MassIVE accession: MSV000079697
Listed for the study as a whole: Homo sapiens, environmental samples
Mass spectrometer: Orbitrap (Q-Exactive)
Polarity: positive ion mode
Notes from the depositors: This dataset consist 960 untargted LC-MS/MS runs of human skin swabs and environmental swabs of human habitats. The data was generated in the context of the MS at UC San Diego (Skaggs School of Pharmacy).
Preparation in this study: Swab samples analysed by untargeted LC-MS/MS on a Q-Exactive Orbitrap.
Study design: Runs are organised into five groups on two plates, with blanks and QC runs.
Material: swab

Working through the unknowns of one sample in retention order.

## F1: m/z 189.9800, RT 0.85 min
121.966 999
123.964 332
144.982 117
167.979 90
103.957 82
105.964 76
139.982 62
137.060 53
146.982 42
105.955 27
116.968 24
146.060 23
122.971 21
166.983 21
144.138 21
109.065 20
Reads as inorganic or metal-containing ion.

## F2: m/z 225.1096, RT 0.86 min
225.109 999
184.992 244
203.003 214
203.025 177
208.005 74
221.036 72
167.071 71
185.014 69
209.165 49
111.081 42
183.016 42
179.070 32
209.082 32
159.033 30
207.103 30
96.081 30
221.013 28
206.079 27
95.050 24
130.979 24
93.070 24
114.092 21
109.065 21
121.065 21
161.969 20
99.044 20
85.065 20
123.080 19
Ion formula probably C10H18NaO4+.

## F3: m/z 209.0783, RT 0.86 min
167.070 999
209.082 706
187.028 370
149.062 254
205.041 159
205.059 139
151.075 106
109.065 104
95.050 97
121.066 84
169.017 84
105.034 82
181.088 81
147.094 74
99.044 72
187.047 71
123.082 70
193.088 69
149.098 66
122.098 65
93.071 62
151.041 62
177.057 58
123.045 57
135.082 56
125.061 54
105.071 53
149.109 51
By mass alone: 109.065 C7H9O+, 99.044 C5H7O2+, 95.050 C6H7O+.

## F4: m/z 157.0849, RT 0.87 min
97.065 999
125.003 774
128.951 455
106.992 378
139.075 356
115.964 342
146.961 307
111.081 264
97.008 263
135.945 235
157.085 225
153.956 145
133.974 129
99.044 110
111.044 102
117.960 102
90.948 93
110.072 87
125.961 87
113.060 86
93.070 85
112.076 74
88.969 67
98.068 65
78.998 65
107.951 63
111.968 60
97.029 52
Precursor loses H2O to 139.075, CH2O2 to 111.081, C2H6O to 111.044, C2H4O2 to 97.065. By mass alone: 113.060 C6H9O2+, 112.076 C6H10NO+, 111.081 C7H11O+, 111.044 C6H7O2+, 110.072 C5H8N3+, 99.044 C5H7O2+, 97.065 C6H9O+, 97.029 C5H5O2+, 93.070 C7H9+.

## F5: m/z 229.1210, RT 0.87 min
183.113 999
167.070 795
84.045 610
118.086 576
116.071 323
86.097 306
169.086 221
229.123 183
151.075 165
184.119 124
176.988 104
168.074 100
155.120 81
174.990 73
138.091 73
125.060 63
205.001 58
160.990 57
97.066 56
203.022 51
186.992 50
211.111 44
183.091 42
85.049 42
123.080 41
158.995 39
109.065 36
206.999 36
Precursor loses C6H6 to 151.075. By mass alone: 125.060 C7H9O2+, 86.097 C5H12N+. Often a marker: 86.097 (leucine or isoleucine immonium); isomers are possible.

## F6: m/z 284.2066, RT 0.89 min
239.149 999 C10H23O6+ (loss of C2H7N)
89.060 575 C4H9O2+ (loss of C8H21NO4)
133.086 502 C6H13O3+ (loss of C6H17NO3)
240.152 133
177.112 84
151.096 44 C6H15O4+ (loss of C6H15NO2)
195.122 41 C8H19O5+ (loss of C4H11NO)
134.089 36
284.206 27 C12H30NO6+ precursor
90.063 26
[M+NH4]+ of C12H26O6; best candidate, uncertain: 3,6,9,12,15-Pentaoxaheptadecan-1-ol, CCOCCOCCOCCOCCOCCO. Class: Organooxygen compounds.
Possible structures for C12H26O6 [M+NH4]+ (probability): 3,6,9,12,15-Pentaoxaheptadecan-1-ol, CCOCCOCCOCCOCCOCCO: 0.55 | not listed: 0.45

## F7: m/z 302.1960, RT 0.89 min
102.092 999 C5H12NO+
302.196 677 C15H28NO5+ precursor
123.117 256 C9H15+ (loss of C6H13NO5)
151.039 214 C8H7O3+ (loss of C7H21NO2)
123.044 74 C7H7O2+ (loss of C8H21NO3)
86.097 71 C5H12N+
137.060 65 C8H9O2+ (loss of C7H19NO3)
81.070 59 C6H9+
103.095 57
139.039 40
147.044 39
84.081 36
121.966 35
141.054 34
124.120 34
128.107 32
165.054 31
159.113 24
132.102 23
95.049 22
193.049 21
181.049 21
85.029 20
[M+H]+ of C15H27NO5, probably CC1(C)CC(OC(=O)CCC(=O)O)CC(C)(C)N1CCO.
Possible structures for C15H27NO5 [M+H]+ (probability): CC1(C)CC(OC(=O)CCC(=O)O)CC(C)(C)N1CCO: 0.71 | not listed: 0.29

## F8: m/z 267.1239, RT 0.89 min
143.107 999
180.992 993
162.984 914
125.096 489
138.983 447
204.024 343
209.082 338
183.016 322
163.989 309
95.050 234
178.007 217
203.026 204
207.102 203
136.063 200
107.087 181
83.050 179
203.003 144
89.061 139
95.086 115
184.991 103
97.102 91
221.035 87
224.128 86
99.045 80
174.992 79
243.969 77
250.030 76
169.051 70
By mass alone: 143.107 C8H15O2+, 125.096 C8H13O+.

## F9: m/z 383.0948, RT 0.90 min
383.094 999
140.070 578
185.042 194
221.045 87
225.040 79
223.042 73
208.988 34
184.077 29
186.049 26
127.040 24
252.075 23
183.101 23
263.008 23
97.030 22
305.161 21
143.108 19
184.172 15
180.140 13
C15H20NaO10+; most likely C15H20O10 as [M+Na]+. No structure assigned.

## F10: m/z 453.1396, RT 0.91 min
139.039 999 C7H7O3+
123.044 466 C7H7O2+
291.085 267
165.054 184 C9H9O3+
147.044 113 C9H7O2+
140.044 100
140.070 67
124.049 59
207.068 48
85.030 46
292.094 46
151.041 46
127.040 21
Tentatively Catechin 7-O-glucopyranoside, OCC1OC(Oc2cc(O)c3c(c2)OC(c2ccc(O)c(O)c2)C(O)C3)C(O)C(O)C1O or a related isomer (C21H24O11, [M+H]+).
Possible structures for C21H24O11 [M+H]+ (probability): Catechin 7-O-glucopyranoside, OCC1OC(Oc2cc(O)c3c(c2)OC(c2ccc(O)c(O)c2)C(O)C3)C(O)C(O)C1O: 0.50 | Catechin-5-O-glucoside, OCC1OC(Oc2cc(O)cc3c2CC(O)C(c2ccc(O)c(O)c2)O3)C(O)C(O)C1O: 0.17 | Catechin 4'-O-glucopyranoside, OCC1OC(Oc2ccc(C3Oc4cc(O)cc(O)c4CC3O)cc2O)C(O)C(O)C1O: 0.07 | Catechin 3'-glucoside, OCC1OC(Oc2cc(C3Oc4cc(O)cc(O)c4CC3O)ccc2O)C(O)C(O)C1O: 0.05 | not listed: 0.21

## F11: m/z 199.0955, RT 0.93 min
140.047 999 C7H8O3+•
95.050 534 C6H7O+ (loss of C4H8O3)
155.070 342 C8H11O3+ (loss of C2H4O)
123.044 314 C7H7O2+ (loss of C3H8O2)
99.044 246 C5H7O2+ (loss of C5H8O2)
139.075 219 C8H11O2+ (loss of C2H4O2)
181.088 176
199.097 175 C10H15O4+ precursor
135.080 154 C9H11O+ (loss of CH2O2 + H2O)
153.091 151 C9H13O2+ (loss of CH2O2)
163.075 148 C10H11O2+ (loss of 2 H2O)
164.073 127
93.070 123 C7H9+ (loss of C3H6O4)
109.065 110 C7H9O+ (loss of C3H6O3)
128.951 98
111.081 93 C7H11O+ (loss of C3H4O3)
181.049 85
97.065 79 C6H9O+ (loss of C4H6O3)
121.065 71 C8H9O+ (loss of C2H6O3)
100.076 69
136.077 69
141.053 68
127.077 68
107.086 67 C8H11+ (loss of C2H4O4)
95.087 67
171.086 66
183.104 64
146.961 64
C10H15O4+; most likely C10H14O4 as [M+H]+. No structure assigned. A better scan would help confirm this.

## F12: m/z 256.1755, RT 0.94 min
89.060 999 C4H9O2+ (piece *CCOCCO)
239.148 816 C10H23O6+ (loss of NH3)
133.086 704 C6H13O3+ (piece *CCOCCOCCO)
140.068 363
240.156 107
177.112 96 C8H17O4+ (piece *CCOCCOCCOCCO)
239.127 68
151.096 55 C6H15O4+ (piece *OCCOCCOCCO)
215.037 54
134.089 52
195.125 52
123.118 51
90.063 51
111.081 47 C7H11O+ (loss of C3H15NO5)
121.966 47
95.050 40
239.094 37
189.971 36
99.045 36
239.113 31
111.046 31
109.066 30
107.087 27
81.071 26
123.082 26
125.097 26
125.061 25
193.086 20
[M+NH4]+ of C10H22O6, probably pentaethylene glycol, OCCOCCOCCOCCOCCO. Class: Organooxygen compounds.
Possible structures for C10H22O6 [M+NH4]+ (probability): pentaethylene glycol, OCCOCCOCCOCCOCCO: 0.81 | not listed: 0.19

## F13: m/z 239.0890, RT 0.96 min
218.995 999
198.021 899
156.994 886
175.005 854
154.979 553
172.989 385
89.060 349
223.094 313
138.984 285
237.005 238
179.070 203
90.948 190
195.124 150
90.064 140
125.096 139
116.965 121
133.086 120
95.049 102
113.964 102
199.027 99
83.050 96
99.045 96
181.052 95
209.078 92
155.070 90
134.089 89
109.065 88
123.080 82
Ion formula probably C10H16NaO5+. A better scan would help confirm this. Some main peaks are unassigned, so the spectrum may be mixed.

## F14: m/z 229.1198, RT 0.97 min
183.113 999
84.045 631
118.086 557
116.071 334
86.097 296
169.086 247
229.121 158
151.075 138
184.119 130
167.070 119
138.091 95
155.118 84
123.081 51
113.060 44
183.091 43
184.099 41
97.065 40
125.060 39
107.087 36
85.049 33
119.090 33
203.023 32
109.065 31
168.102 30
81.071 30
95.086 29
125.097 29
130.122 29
By mass alone: 138.091 C8H12NO+, 123.081 C8H11O+, 118.086 C5H12NO2+, 116.071 C5H10NO2+, 86.097 C5H12N+, 84.045 C4H6NO+. Often a marker: 86.097 (leucine or isoleucine immonium), 84.045 (glutamate or glutamine fragment); isomers are possible.

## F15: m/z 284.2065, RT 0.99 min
239.149 999 C10H23O6+ (loss of C2H7N)
89.060 548 C4H9O2+ (loss of C8H21NO4)
133.086 495 C6H13O3+ (loss of C6H17NO3)
240.152 138
177.112 83
151.096 44 C6H15O4+ (loss of C6H15NO2)
134.089 44
195.123 40
284.207 26 C12H30NO6+ precursor
90.063 25
[M+NH4]+ of C12H26O6; best candidate, uncertain: 3,6,9,12,15-Pentaoxaheptadecan-1-ol, CCOCCOCCOCCOCCOCCO. Class: Organooxygen compounds.
Possible structures for C12H26O6 [M+NH4]+ (probability): 3,6,9,12,15-Pentaoxaheptadecan-1-ol, CCOCCOCCOCCOCCOCCO: 0.55 | not listed: 0.45

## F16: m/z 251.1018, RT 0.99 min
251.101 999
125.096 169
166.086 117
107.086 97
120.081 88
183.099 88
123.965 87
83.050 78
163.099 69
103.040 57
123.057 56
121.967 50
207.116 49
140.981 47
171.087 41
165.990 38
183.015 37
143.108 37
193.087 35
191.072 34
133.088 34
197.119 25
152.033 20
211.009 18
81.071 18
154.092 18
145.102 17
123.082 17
By mass alone: 125.096 C8H13O+, 120.081 C8H10N+, 107.086 C8H11+, 103.040 C4H7O3+. Often a marker: 120.081 (phenylalanine immonium); isomers are possible. Tentative formulas, best first: C12H15N2O4+ (36% of fragment height).

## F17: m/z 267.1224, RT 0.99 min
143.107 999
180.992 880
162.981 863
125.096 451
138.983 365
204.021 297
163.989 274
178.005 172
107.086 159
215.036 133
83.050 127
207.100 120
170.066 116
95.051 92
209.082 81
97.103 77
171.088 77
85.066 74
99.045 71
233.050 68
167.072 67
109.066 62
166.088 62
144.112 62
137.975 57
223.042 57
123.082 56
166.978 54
By mass alone: 143.107 C8H15O2+, 125.096 C8H13O+, 107.086 C8H11+.

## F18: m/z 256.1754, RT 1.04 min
89.060 999 C4H9O2+ (piece *CCOCCO)
239.149 778 C10H23O6+ (loss of NH3)
133.086 692 C6H13O3+ (piece *CCOCCOCCO)
140.068 214
177.112 99 C8H17O4+ (piece *CCOCCOCCOCCO)
240.152 92
188.021 66
134.089 59
151.096 56 C6H15O4+ (piece *OCCOCCOCCO)
195.123 52 C8H19O5+ (piece *OCCOCCOCCOCCO)
90.063 48
123.117 42 C9H15+ (loss of CH11NO6)
234.027 32
111.081 31
215.037 30
99.045 26
216.054 24
206.032 21
95.050 20
[M+NH4]+ of C10H22O6, probably pentaethylene glycol, OCCOCCOCCOCCOCCO. Class: Organooxygen compounds.
Possible structures for C10H22O6 [M+NH4]+ (probability): pentaethylene glycol, OCCOCCOCCOCCOCCO: 0.81 | not listed: 0.19

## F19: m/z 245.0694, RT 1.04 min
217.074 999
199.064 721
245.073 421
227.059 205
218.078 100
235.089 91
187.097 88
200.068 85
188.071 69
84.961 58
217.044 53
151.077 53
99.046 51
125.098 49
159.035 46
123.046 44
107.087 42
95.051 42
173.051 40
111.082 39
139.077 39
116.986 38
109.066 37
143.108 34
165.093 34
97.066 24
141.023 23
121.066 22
Reads as metal adduct ion.
